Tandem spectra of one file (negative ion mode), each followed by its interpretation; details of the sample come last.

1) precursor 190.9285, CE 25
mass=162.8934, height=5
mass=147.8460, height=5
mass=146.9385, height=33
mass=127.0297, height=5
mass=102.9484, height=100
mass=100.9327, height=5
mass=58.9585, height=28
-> Reads as inorganic or metal-containing ion. Estimated probability 0.80. RT = 5.7 min

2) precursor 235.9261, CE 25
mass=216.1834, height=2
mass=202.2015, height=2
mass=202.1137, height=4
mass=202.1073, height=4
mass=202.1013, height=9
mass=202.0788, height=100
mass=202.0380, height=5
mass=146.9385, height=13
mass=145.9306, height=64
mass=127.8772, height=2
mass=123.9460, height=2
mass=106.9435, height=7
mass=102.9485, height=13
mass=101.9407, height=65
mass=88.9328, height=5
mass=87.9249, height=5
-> Reads as inorganic or metal-containing ion. Estimated probability 0.80. RT = 5.8 min

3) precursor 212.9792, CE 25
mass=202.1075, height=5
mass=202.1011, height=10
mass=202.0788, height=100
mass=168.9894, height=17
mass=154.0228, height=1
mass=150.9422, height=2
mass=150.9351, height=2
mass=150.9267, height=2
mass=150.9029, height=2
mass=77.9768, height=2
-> Neutral losses: CO2 to 168.9894. Composition C4F7O2-; not identified further. Some main peaks are unassigned, so the spectrum may be mixed. RT = 5.9 min

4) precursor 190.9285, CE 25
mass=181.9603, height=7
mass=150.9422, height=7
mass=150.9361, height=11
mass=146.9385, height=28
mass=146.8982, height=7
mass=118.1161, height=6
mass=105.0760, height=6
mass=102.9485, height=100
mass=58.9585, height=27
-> Reads as inorganic or metal-containing ion. Estimated probability 0.80. RT = 6.0 min

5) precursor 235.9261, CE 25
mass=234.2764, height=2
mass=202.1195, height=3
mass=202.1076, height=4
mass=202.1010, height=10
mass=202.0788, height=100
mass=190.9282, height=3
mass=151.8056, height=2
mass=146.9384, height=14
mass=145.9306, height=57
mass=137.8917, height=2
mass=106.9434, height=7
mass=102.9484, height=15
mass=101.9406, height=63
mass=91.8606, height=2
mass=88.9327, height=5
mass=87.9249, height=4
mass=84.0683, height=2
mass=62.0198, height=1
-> Reads as inorganic or metal-containing ion. Estimated probability 0.80. RT = 6.0 min

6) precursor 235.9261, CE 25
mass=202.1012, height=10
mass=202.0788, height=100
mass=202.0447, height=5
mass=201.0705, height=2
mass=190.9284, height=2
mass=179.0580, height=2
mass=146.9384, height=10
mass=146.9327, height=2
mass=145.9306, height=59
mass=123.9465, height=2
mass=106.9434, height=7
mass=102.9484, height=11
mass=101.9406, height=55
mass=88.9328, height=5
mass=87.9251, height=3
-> Reads as inorganic or metal-containing ion. Estimated probability 0.80. RT = 6.2 min

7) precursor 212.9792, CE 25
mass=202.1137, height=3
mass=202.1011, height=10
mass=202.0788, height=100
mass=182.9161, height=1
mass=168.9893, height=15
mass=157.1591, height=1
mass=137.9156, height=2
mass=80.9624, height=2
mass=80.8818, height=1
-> Neutral losses: CO2 to 168.9893. Composition C4F7O2-; not identified further. Some main peaks are unassigned, so the spectrum may be mixed. RT = 6.2 min

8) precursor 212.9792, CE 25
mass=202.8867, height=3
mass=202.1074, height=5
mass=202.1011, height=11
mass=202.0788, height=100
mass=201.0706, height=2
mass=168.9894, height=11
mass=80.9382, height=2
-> Neutral losses: CO2 to 168.9894. Composition C4F7O2-; not identified further. Some main peaks are unassigned, so the spectrum may be mixed. RT = 6.3 min

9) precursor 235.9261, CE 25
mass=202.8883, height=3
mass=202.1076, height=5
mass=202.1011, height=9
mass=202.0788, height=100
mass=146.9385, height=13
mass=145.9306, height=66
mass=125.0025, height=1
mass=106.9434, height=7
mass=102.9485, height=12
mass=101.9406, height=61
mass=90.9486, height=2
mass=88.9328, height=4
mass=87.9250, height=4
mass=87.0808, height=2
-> Reads as inorganic or metal-containing ion. Estimated probability 0.80. RT = 6.3 min

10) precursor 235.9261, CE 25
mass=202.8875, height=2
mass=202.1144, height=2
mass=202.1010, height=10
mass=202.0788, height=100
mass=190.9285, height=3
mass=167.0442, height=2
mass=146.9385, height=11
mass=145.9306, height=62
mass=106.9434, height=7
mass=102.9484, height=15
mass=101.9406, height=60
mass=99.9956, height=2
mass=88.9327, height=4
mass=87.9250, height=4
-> Reads as inorganic or metal-containing ion. Estimated probability 0.80. RT = 6.5 min

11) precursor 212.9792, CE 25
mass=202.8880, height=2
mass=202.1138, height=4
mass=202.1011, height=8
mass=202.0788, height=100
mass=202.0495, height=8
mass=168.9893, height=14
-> Neutral losses: CO2 to 168.9893. Composition C4F7O2-; not identified further. Some main peaks are unassigned, so the spectrum may be mixed. RT = 6.6 min

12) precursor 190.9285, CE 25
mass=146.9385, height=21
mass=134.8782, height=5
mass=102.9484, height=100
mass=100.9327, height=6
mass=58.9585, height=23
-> Reads as inorganic or metal-containing ion. Estimated probability 0.80. RT = 6.6 min

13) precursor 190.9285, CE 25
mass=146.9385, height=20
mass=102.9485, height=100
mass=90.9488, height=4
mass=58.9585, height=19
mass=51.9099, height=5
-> Reads as inorganic or metal-containing ion. Estimated probability 0.80. RT = 6.8 min

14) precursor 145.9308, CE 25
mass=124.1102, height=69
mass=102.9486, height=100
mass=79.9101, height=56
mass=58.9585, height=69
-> Reads as inorganic or metal-containing ion. Estimated probability 0.65. RT = 6.9 min

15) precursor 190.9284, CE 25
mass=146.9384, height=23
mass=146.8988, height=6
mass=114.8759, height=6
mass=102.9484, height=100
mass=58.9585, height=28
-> Reads as inorganic or metal-containing ion. Estimated probability 0.80. RT = 6.9 min

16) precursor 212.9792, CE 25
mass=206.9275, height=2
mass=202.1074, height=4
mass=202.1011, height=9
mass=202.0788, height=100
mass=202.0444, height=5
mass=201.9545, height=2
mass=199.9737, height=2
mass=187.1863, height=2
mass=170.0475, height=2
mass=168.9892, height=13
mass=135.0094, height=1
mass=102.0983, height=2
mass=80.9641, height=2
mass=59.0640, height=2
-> Neutral losses: CO2 to 168.9892. Composition C4F7O2-; not identified further. Some main peaks are unassigned, so the spectrum may be mixed. RT = 7.2 min

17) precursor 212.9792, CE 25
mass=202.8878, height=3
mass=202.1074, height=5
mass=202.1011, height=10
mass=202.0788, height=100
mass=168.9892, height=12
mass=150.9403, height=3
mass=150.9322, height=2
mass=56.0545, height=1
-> Neutral losses: CO2 to 168.9892. Composition C4F7O2-; not identified further. Some main peaks are unassigned, so the spectrum may be mixed. RT = 7.6 min

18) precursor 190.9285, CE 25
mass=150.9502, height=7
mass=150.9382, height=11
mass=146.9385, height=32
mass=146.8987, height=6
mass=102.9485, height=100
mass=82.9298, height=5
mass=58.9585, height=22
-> Reads as inorganic or metal-containing ion. Estimated probability 0.80. RT = 7.6 min

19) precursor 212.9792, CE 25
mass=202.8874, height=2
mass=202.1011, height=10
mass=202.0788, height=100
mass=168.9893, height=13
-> Neutral losses: CO2 to 168.9893. Composition C4F7O2-; not identified further. Some main peaks are unassigned, so the spectrum may be mixed. RT = 8.7 min

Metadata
Species: Homo sapiens
Instrument: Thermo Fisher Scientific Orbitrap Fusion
Preparation in this study: Milk and stool extracted with ice-cold methanol (stool in methanol:water 1:1, bead-beaten), diluted 1:10; reversed-phase Luna C18 LC, Orbitrap Fusion, positive and negative mode, 120,000 resolution.
This injection: extract: methanol; material: infant stool; clinical group: maternal vitamin D deficient (25-D <20 ng/mL); sample source: Infant Stool MS Ionization; chromatography: Reversed phase; Phenomenex Luna C18 (100 mm x 1 mm, 3-micron, 100 angstrom Pore)
Study: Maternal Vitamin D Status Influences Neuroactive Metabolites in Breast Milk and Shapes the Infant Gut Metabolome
